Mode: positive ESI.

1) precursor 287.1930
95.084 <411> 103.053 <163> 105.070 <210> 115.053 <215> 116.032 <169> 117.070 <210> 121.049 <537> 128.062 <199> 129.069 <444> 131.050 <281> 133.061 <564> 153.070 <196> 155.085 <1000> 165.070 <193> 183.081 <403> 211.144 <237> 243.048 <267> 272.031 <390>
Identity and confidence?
Ion formula probably C14H27N2O4+. This scan alone may not settle the call. Estimated probability 0.67. RT = 7.6 min.
Structure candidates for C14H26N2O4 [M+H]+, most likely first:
Asn-C10:0, CCCCCCCCCC(=O)NC(CC(N)=O)C(=O)O (in silico) 0.07
other 0.93
Peaks:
95.084 C7H11+
103.053 C8H7+
105.070 C8H9+
115.053 C9H7+
116.032 C4H6NO3+
117.070 C9H9+
121.049 C4H9O4+
129.069 C10H9+
133.061 C4H9N2O3+
153.070 C12H9+
155.085 C12H11+
211.144 C11H19N2O2+ loss of C3H8O2

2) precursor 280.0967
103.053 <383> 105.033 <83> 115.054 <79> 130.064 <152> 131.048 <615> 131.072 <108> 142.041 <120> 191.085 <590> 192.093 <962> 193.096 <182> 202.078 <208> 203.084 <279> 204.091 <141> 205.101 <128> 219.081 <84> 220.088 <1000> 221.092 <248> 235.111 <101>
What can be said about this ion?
Probably not a sample metabolite as such: calcium adduct ion, CaC13H20O4+. Estimated probability 0.60. RT = 6.9 min

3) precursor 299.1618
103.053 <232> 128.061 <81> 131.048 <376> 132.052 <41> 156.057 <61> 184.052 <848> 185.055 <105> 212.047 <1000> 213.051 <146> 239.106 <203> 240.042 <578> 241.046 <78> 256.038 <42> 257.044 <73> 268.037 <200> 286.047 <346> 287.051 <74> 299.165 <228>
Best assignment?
Probably not a sample metabolite as such: calcium adduct ion, CaC13H27N2O3+. Estimated probability 0.62. RT = 7.6 min

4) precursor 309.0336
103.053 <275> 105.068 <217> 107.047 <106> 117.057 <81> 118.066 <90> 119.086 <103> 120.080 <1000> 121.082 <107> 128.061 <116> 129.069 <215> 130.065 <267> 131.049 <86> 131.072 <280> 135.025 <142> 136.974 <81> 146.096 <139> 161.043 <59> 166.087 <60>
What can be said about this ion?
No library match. Ranked ion formulas (unconfirmed): C13H13N2O3S2+, score 0.51. If right, neutral C13H12N2O3S2, [M+H]+. If C13H13N2O3S2+: peaks explained: 146.096 C10H12N+, 135.025 C8H7S+, 131.049 C9H7O+, 130.065 C9H8N+, 129.069 C10H9+, 120.080 C8H10N+, 119.086 C9H11+, 118.066 C8H8N+, 107.047 C7H7O+, 105.068 C8H9+, 103.053 C8H7+. RT = 6.9 min

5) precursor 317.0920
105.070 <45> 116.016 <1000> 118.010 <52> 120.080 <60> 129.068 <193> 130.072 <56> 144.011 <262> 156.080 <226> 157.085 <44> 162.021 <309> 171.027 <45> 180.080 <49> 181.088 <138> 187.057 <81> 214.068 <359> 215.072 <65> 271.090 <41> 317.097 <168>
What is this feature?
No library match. Ranked ion formulas (unconfirmed): C16H17N2O3S+, score 0.71. If right, neutral C16H16N2O3S, [M+H]+. If C16H17N2O3S+: assigned ions: 271.090 C15H15N2OS+, 214.068 C13H12NS+, 187.057 C12H11S+, 180.080 C13H10N+, 171.027 C11H7S+, 162.021 C5H8NO3S+, 156.080 C11H10N+, 144.011 C5H6NO2S+, 129.068 C10H9+, 120.080 C8H10N+, 116.016 C4H6NOS+, 105.070 C8H9+. RT = 7.5 min

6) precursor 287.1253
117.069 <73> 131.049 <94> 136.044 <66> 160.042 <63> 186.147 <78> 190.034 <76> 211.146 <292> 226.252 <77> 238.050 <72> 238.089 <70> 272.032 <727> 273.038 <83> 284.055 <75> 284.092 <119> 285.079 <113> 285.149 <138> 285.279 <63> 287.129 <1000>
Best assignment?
Ion formula probably C17H19O4+. This scan alone may not settle the call. RT = 7.0 min

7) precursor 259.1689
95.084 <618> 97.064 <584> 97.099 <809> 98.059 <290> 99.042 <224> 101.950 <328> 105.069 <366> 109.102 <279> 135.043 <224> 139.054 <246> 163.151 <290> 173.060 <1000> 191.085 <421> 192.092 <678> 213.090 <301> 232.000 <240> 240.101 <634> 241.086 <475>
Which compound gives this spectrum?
Ion formula probably C17H23O2+. This scan alone may not settle the call. RT = 7.6 min

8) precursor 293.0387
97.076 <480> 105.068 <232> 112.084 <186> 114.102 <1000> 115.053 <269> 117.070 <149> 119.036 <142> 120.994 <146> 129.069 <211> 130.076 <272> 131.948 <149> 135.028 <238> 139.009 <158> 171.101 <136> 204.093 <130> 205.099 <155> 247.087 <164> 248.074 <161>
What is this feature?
Composition C15H10NaO5+; not identified further. Another ion of the same compound would help confirm this. Much of the strong signal is not assigned to this ion. RT = 7.2 min

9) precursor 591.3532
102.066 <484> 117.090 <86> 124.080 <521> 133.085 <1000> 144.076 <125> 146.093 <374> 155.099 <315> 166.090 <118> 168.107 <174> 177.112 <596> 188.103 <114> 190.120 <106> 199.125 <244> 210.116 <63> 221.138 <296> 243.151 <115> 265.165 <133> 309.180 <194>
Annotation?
Tentatively HO-PEG13-OH, OCCOCCOCCOCCOCCOCCOCCOCCOCCOCCOCCOCCOCCO (C26H54O14, [M+H]+). Estimated probability 0.59. RT = 7.5 min.
Structure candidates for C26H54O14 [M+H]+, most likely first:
HO-PEG13-OH, OCCOCCOCCOCCOCCOCCOCCOCCOCCOCCOCCOCCOCCO 0.59
other 0.41
Peaks:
117.090 C6H13O2+
133.085 C6H13O3+
177.112 C8H17O4+
221.138 C10H21O5+
265.165 C12H25O6+
309.180 C21H25O2+

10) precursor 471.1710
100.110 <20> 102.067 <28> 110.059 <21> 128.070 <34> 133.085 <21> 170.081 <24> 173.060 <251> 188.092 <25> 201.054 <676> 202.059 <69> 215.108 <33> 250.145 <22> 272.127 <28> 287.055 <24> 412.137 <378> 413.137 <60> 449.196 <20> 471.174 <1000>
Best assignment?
Tentatively CC(=O)NC1CC(=O)OC1C(O)C(=O)NC(CC(C)C)C1Cc2cccc(O)c2C(=O)O1 (C22H28N2O8, [M+Na]+). Estimated probability 0.62. RT = 6.9 min.
Structure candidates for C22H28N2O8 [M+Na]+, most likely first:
CC(=O)NC1CC(=O)OC1C(O)C(=O)NC(CC(C)C)C1Cc2cccc(O)c2C(=O)O1 0.62
other 0.38
Peaks:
128.070 C6H10NO2+
173.060 C11H9O2+
201.054 C12H9O3+
215.108 C14H15O2+
471.174 C22H28N2NaO8+ (precursor)

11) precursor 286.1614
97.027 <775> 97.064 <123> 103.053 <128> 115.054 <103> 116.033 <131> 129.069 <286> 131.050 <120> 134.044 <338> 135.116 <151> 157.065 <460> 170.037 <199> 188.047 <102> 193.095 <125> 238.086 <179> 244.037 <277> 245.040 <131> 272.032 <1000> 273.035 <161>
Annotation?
Ion formula probably C14H24NO5+. Another ion of the same compound would help confirm this. Estimated probability 0.71. RT = 6.8 min.
Peaks:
97.027 C5H5O2+
97.064 C6H9O+
103.053 C8H7+
115.054 C9H7+
116.033 C4H6NO3+
129.069 C10H9+
131.050 C9H7O+
134.044 C4H8NO4+
135.116 C10H15+
157.065 C11H9O+

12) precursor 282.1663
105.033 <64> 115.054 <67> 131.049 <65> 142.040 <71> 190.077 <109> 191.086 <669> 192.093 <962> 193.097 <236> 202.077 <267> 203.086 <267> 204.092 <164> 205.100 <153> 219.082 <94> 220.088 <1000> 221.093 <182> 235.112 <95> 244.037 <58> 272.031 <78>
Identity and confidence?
Composition C13H25NNaO4+; not identified further. Another ion of the same compound would help confirm this. Much of the strong signal is not assigned to this ion. RT = 7.1 min

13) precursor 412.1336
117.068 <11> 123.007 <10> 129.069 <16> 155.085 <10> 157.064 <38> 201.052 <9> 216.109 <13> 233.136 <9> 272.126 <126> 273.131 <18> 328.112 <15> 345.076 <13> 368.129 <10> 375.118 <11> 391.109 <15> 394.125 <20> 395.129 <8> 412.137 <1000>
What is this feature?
Tentatively AI-77-F, CC(C)CC(NC(=O)C(O)C1C=CC(=O)O1)C1Cc2cccc(O)c2C(=O)O1 (C20H23NO7, [M+Na]+). Estimated probability 0.56. RT = 7.4 min.
Structure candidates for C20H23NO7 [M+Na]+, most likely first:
AI-77-F, CC(C)CC(NC(=O)C(O)C1C=CC(=O)O1)C1Cc2cccc(O)c2C(=O)O1 0.56
CC(CO)CC(NC(=O)C(O)C1C=CC(=O)O1)C1Cc2ccccc2C(=O)O1 (in silico) 0.03
other 0.41
Peaks:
129.069 C10H9+
155.085 C12H11+
157.064 C11H9O+
328.112 C16H19NNaO5+ loss of C4H4O2
394.125 C20H21NNaO6+ loss of H2O
412.137 C20H23NNaO7+ (precursor)

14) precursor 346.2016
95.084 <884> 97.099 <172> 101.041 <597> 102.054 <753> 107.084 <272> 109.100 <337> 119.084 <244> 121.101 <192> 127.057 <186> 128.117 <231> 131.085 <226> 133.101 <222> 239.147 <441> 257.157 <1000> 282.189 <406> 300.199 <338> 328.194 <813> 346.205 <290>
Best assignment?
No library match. Ranked ion formulas (unconfirmed): C17H32NO4S+, score 0.82. If right, neutral C17H31NO4S, [M+H]+. If C17H32NO4S+: fragment formulas: 328.194 C17H30NO3S+, 300.199 C16H30NO2S+, 282.189 C16H28NOS+, 257.157 C14H25O2S+, 239.147 C14H23OS+, 133.101 C10H13+, 131.085 C10H11+, 127.057 C7H11S+, 121.101 C9H13+, 119.084 C9H11+, 109.100 C8H13+, 107.084 C8H11+, 102.054 C4H8NO2+, 101.041 C5H9S+, 97.099 C7H13+, 95.084 C7H11+. Neutral losses: H2O to 328.194, CH2O2 to 300.199, CH2O2 + H2O to 282.189. RT = 7.0 min

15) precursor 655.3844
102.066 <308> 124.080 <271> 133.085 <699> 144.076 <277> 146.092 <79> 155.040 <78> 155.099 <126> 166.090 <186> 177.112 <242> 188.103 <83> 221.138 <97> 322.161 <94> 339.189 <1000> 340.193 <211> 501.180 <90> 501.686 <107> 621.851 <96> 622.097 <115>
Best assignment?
Likely formula C15H28N2O5 ([2M+Na]+, ion C30H56N4NaO10+). Another ion of the same compound would help confirm this. Estimated probability 0.89. RT = 7.1 min.
Peaks:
102.066 C3H8N3O+
133.085 C6H13O3+

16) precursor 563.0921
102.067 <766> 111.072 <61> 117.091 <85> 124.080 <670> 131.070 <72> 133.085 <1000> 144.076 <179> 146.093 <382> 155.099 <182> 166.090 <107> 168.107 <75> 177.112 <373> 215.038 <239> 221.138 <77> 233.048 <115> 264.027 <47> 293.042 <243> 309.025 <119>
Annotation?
Ion formula probably C30H20NaO10+. Another ion of the same compound would help confirm this. RT = 7.3 min

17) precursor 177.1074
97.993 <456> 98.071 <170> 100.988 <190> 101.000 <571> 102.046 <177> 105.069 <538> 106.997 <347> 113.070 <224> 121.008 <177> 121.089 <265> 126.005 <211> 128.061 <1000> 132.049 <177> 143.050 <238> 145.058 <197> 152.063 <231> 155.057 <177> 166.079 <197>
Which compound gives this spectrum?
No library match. No confident formula. Neutral losses: C2H7N to 132.049. RT = 7.2 min

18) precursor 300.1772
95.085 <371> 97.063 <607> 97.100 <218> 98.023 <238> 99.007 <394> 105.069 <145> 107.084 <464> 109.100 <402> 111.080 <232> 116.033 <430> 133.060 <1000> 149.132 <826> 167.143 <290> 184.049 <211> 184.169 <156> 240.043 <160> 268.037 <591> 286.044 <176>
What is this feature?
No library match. No confident formula. Neutral losses: C8H13NO5 to 97.100. By mass alone: 149.132 C11H17+, 116.033 C4H6NO3+, 97.100 C7H13+. RT = 7.1 min

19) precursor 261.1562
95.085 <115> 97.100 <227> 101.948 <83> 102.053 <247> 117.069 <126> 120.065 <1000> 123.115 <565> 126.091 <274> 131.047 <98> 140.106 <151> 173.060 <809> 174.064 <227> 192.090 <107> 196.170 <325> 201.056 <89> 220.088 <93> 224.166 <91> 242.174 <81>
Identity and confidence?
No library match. No confident formula. By mass alone: 102.053 C4H8NO2+, 97.100 C7H13+. RT = 6.9 min

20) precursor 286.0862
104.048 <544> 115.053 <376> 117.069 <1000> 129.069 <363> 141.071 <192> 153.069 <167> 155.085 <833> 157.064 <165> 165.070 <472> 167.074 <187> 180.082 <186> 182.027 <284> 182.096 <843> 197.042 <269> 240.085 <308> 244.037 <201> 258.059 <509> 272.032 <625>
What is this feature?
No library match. Ranked ion formulas (unconfirmed): C16H16NO2S+, score 0.35. Neutral losses: C3H6 to 244.037. RT = 7.4 min

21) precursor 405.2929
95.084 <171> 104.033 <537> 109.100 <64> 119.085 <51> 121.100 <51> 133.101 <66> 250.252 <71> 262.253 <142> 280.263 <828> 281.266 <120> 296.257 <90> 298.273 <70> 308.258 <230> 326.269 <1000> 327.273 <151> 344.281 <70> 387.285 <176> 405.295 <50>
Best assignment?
Likely formula C20H40N2O6 ([M+H]+, ion C20H41N2O6+). Estimated probability 0.77. RT = 7.6 min.
Peaks:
95.084 C7H11+
104.033 C3H6NO3+
109.100 C8H13+
119.085 C9H11+
121.100 C9H13+
133.101 C10H13+
250.252 C17H32N+
262.253 C18H32N+
280.263 C18H34NO+
296.257 C18H34NO2+
298.273 C18H36NO2+
308.258 C19H34NO2+ loss of CH7NO4
326.269 C19H36NO3+ loss of CH5NO3
344.281 C19H38NO4+ loss of CH3NO2
387.285 C20H39N2O5+ loss of H2O
405.295 C20H41N2O6+ (precursor)

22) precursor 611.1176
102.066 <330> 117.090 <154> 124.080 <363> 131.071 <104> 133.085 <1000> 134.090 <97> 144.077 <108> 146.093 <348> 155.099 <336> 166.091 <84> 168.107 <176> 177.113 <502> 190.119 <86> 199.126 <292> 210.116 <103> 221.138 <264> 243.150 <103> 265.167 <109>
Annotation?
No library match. No confident formula. RT = 7.2 min

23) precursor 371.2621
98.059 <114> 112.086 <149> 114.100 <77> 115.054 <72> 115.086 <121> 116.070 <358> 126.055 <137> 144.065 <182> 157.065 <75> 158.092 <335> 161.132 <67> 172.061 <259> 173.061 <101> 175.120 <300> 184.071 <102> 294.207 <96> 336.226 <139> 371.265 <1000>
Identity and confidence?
Likely formula C18H34N4O4 ([M+H]+, ion C18H35N4O4+). This scan alone may not settle the call. Estimated probability 0.87. RT = 6.8 min.
Peaks:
98.059 C5H8NO+
112.086 C5H10N3+
114.100 C5H12N3+
115.054 C9H7+
115.086 C5H11N2O+
116.070 C5H10NO2+
126.055 C6H8NO2+
144.065 C6H10NO3+
157.065 C11H9O+
158.092 C6H12N3O2+
161.132 C12H17+
172.061 C7H10NO4+
173.061 C11H9O2+
184.071 C7H10N3O3+
294.207 C17H28NO3+ loss of CH7N3O
336.226 C18H30N3O3+ loss of H2O + NH3
371.265 C18H35N4O4+ (precursor)

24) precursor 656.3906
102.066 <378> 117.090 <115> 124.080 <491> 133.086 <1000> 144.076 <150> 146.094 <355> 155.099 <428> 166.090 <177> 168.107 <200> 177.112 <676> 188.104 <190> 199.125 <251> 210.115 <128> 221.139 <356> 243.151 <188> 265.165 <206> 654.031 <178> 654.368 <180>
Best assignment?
Ion formula probably C33H55N5NaO7+. Another ion of the same compound would help confirm this. Estimated probability 0.52. RT = 7.5 min.
Peaks:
102.066 C3H8N3O+
117.090 C6H13O2+
146.094 C8H13NNa+

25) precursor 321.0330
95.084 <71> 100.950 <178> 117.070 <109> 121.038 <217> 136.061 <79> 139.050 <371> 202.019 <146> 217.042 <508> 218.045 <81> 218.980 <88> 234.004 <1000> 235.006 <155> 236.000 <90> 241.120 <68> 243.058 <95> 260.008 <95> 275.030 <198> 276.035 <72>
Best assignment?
Likely formula C14H12N2O3S2 ([M+H]+, ion C14H13N2O3S2+). Estimated probability 0.77. RT = 7.6 min.
Structure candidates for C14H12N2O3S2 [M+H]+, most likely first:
COc1ccccc1-c1nc(C2=NC(C(=O)O)CS2)cs1 (in silico) 0.13
other 0.87
Peaks:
100.950 C3HS2+
117.070 C9H9+
121.038 C6H5N2O+
139.050 C6H7N2O2+
217.042 C11H9N2OS+
234.004 C11H8NOS2+ loss of C3H5NO2
243.058 C13H11N2OS+ loss of CH2O2S
275.030 C13H11N2OS2+ loss of CH2O2

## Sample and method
Sample origin: Photorhabdus or Xenorhabdus
Acquired on: impact
Preparation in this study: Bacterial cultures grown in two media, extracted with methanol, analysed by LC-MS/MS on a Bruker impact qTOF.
Material: bacterial culture extract
Method: Bruker impact qTOF LC-MS/MS
Extract: methanol
Dataset: PhotoXeno Thai screen
Tags: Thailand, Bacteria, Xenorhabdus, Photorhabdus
